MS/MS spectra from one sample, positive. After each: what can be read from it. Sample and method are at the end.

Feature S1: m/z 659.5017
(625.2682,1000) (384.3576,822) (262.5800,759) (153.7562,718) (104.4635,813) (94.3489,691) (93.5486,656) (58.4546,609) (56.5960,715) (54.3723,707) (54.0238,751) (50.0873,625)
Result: The ion is C39H72KO5+. This ion alone may not settle the call. Much of the strong signal is not assigned to this ion.

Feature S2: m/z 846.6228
(661.6114,1000) [C43H81O4+ (loss of C5H8KNO4)] (551.2415,50) (549.6599,48) (478.7291,53) (463.4370,54) (184.0733,81) [C7H15KNO2+] (164.8858,47)
Result: Likely the lipid HexCer 42:3;O2 (C48H89NO8, [M+K]+). This ion alone may not settle the call.

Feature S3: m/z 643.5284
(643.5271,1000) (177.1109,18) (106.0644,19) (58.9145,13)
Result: The ion is C39H72NaO5+. This ion alone may not settle the call.

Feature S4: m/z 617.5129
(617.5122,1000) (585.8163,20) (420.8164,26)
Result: The ion is C37H70NaO5+. This ion alone may not settle the call.

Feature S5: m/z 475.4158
(376.8483,55) (167.0705,102) [C9H11O3+] (163.1117,52) [C11H15O+] (149.0599,853) [C9H9O2+] (107.0493,1000) [C7H7O+]
Result: [M+H]+ of C31H54O3; probably octadecyl 3-(3-tert-butyl-4-hydroxyphenyl)propanoate, CCCCCCCCCCCCCCCCCCOC(=O)CCc1ccc(O)c(C(C)(C)C)c1 or a near isomer.
Ranked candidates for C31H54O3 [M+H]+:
- octadecyl 3-(3-tert-butyl-4-hydroxyphenyl)propanoate, CCCCCCCCCCCCCCCCCCOC(=O)CCc1ccc(O)c(C(C)(C)C)c1: 0.71
- tetradecyl 3-(3,5-ditert-butyl-4-hydroxyphenyl)propanoate, CCCCCCCCCCCCCCOC(=O)CCc1cc(C(C)(C)C)c(O)c(C(C)(C)C)c1: 0.04
- other: 0.25

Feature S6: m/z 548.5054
(419.3527,232) [C27H47O3+ (loss of C8H19N)] (167.0706,501) [C9H11O3+] (149.0599,1000) [C9H9O2+] (107.0492,655) [C7H7O+]
Result: [M+NH4]+ of C35H62O3; probably Irganox 1076, CCCCCCCCCCCCCCCCCCOC(=O)CCc1cc(C(C)(C)C)c(O)c(C(C)(C)C)c1 or a near isomer. Class: Fatty Acyls.
Ranked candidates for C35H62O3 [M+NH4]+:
- Irganox 1076, CCCCCCCCCCCCCCCCCCOC(=O)CCc1cc(C(C)(C)C)c(O)c(C(C)(C)C)c1: 0.71
- octadecyl 3-(2,3-ditert-butyl-4-hydroxyphenyl)propanoate, CCCCCCCCCCCCCCCCCCOC(=O)CCc1ccc(O)c(C(C)(C)C)c1C(C)(C)C: 0.05
- other: 0.24

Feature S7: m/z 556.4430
(516.7996,87) (513.3243,82) (510.8450,80) (488.4087,77) (457.5370,79) (371.2277,649) [C16H35O9+ (loss of C12H27N)] (315.7151,82) (177.1124,363) [C8H17O4+] (133.0860,881) [C6H13O3+] (89.0598,1000) [C4H9O2+] (69.9113,69) (60.9912,72) [CHO3+]
Result: [M+NH4]+ of C28H58O9; probably Octaethylene glycol monododecyl ether, CCCCCCCCCCCCOCCOCCOCCOCCOCCOCCOCCOCCO or a near isomer. Class: Organooxygen compounds.
Ranked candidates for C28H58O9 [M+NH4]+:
- Octaethylene glycol monododecyl ether, CCCCCCCCCCCCOCCOCCOCCOCCOCCOCCOCCOCCO: 0.74
- other: 0.26

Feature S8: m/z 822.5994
(822.6036,334) [precursor] (681.5777,602) [C43H78NaO4+ (loss of C2H8NO4P)] (598.8044,169) (580.8688,186) (534.0894,192) (473.3005,167) [C23H47NaO6P+] (411.1519,185) (390.6700,214) (269.8987,169) (221.8816,151) (206.1302,165) (164.0087,1000) [C2H8NNaO4P+] (161.8709,152) (120.9664,266) (91.0832,154)
Result: Ion C45H86NNaO8P+, likely [M+Na]+ of C45H86NO8P; structure open. Class: Glycerophospholipids.

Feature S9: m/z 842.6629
(184.0735,1000) [C5H15NO4P+]
Result: Ion C48H93NO8P+, likely [M+H]+ of C48H92NO8P; structure open. Class: Glycerophospholipids.

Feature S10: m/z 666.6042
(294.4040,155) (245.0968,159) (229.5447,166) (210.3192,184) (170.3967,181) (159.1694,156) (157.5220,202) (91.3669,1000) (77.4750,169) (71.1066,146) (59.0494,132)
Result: Best ion formula, uncertain: C41H80NO5+. Much of the strong signal is not assigned to this ion.

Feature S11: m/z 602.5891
(406.8111,359) (280.2632,118) [C18H34NO+] (264.2691,60) [C18H34N+] (262.2529,1000) [C18H32N+] (250.2516,60)
Result: Ion C40H76NO2+, likely [M+H-H2O]+ of C40H77NO3; structure open. Class: Sphingolipids. This scan alone may not settle the call.

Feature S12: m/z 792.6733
(792.6663,121) [precursor] (630.6140,49) (612.6050,85) (282.2788,80) [C18H36NO+] (264.2689,1000) [C18H34N+] (252.2687,85) [C17H34N+]
Result: Likely the lipid HexCer 42:2;O2 (C48H91NO8, [M+H-H2O]+).

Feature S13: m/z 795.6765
(718.4245,46) (264.2690,44) [C18H34N+] (184.0735,1000) [C5H15NO4P+]
Result: Best ion formula, uncertain: C47H92N2O5P+. This ion alone may not settle the call.

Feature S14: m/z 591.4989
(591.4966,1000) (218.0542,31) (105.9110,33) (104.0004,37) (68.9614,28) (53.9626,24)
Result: Best ion formula, uncertain: C35H68NaO5+. This ion alone may not settle the call.

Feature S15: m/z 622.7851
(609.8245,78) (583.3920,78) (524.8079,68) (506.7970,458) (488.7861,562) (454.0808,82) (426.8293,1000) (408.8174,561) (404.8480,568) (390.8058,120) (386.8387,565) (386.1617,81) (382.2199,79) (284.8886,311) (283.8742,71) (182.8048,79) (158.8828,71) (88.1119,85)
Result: Reads as inorganic or metal-containing ion.

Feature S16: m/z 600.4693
(555.9968,71) (554.6117,81) (549.0610,81) (415.2531,344) [C18H39O10+ (loss of C12H27N)] (404.8470,1000) (386.8356,421) (284.8885,271) (177.1129,313) [C8H17O4+] (143.9594,77) (133.0861,833) [C6H13O3+] (120.9337,73) (89.0597,593) [C4H9O2+] (76.9352,57)
Result: [M+NH4]+ of C30H62O10; probably Polidocanol, CCCCCCCCCCCCOCCOCCOCCOCCOCCOCCOCCOCCOCCO or a near isomer. Class: Organooxygen compounds.
Ranked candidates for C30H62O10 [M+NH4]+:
- Polidocanol, CCCCCCCCCCCCOCCOCCOCCOCCOCCOCCOCCOCCOCCO: 0.88
- other: 0.12

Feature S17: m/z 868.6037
(661.6093,118) [C41H82NaO4+] (625.9651,82) (580.6477,65) (388.0149,69) (207.9981,1000) [C3H8NNaO6P+] (184.0735,419) (167.8004,66) (120.9666,93) (115.8599,63)
Result: Likely the lipid PS 40:1 (C46H88NO10P, [M+Na]+).

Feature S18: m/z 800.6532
(184.0735,1000) [C5H15NO4P+]
Result: Likely the lipid PC O-38:2 (C46H90NO7P, [M+H]+).

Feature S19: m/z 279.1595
(149.0235,1000) [C8H5O3+ (loss of C8H18O)]
Result: Tentatively MEHP, CCCCC(CC)COC(=O)c1ccccc1C(=O)O (C16H22O4, [M+H]+). Class: Benzene and substituted derivatives.
Ranked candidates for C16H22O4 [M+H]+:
- MEHP, CCCCC(CC)COC(=O)c1ccccc1C(=O)O: 0.65
- Octyl hydrogen phthalate, CCCCCCCCOC(=O)c1ccccc1C(=O)O: 0.04
- other: 0.31

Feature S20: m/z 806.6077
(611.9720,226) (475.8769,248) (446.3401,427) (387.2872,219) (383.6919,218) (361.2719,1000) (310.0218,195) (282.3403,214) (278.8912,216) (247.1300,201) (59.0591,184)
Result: Best ion formula, uncertain: C47H85NO7P+.

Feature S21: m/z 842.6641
(184.0735,1000) [C5H15NO4P+]
Result: Ion C48H93NO8P+, likely [M+H]+ of C48H92NO8P; structure open. Class: Glycerophospholipids.

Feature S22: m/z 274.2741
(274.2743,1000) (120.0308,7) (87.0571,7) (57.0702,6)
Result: Best ion formula, uncertain: C16H36NO2+.

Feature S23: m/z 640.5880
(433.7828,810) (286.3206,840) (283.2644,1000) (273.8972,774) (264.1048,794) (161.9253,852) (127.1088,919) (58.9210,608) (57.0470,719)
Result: Ion C39H78NO5+, likely [M+NH4]+ of C39H74O5; structure open. Much of the strong signal is not assigned to this ion.

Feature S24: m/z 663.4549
(663.4518,51) [precursor] (607.3898,491) [C38H56O4P+ (loss of C4H8)] (551.3290,884) [C34H48O4P+ (loss of C8H16)] (495.2664,1000) [C30H40O4P+ (loss of C12H24)] (439.2038,172) [C26H32O4P+]
Result: Likely Tris(2,4-di-tert-butylphenyl)phosphate, CC(C)(C)c1ccc(OP(=O)(Oc2ccc(C(C)(C)C)cc2C(C)(C)C)Oc2ccc(C(C)(C)C)cc2C(C)(C)C)c(C(C)(C)C)c1 (C42H63O4P, [M+H]+). Class: Organic phosphoric acids and derivatives.
Ranked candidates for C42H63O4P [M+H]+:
- Tris(2,4-di-tert-butylphenyl)phosphate, CC(C)(C)c1ccc(OP(=O)(Oc2ccc(C(C)(C)C)cc2C(C)(C)C)Oc2ccc(C(C)(C)C)cc2C(C)(C)C)c(C(C)(C)C)c1: 0.80
- tris(3,5-ditert-butylphenyl) phosphate, CC(C)(C)c1cc(OP(=O)(Oc2cc(C(C)(C)C)cc(C(C)(C)C)c2)Oc2cc(C(C)(C)C)cc(C(C)(C)C)c2)cc(C(C)(C)C)c1: 0.04
- other: 0.16

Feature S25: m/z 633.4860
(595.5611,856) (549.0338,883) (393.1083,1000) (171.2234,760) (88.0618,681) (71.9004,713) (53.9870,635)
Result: The ion is C37H70KO5+. This ion alone may not settle the call. Much of the strong signal is not assigned to this ion.

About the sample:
Species: Homo sapiens
MS platform: Thermo Q Exactive Orbitrap
Study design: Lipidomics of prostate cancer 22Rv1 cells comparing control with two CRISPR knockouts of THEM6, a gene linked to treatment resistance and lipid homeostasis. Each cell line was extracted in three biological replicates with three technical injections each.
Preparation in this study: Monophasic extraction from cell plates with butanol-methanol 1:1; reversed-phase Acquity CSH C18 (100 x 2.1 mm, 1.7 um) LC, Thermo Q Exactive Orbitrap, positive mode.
Extract: butanol-methanol 1:1
Genotype: wild type control
Strain: 22Rv1
Material: prostate cancer cells
Study: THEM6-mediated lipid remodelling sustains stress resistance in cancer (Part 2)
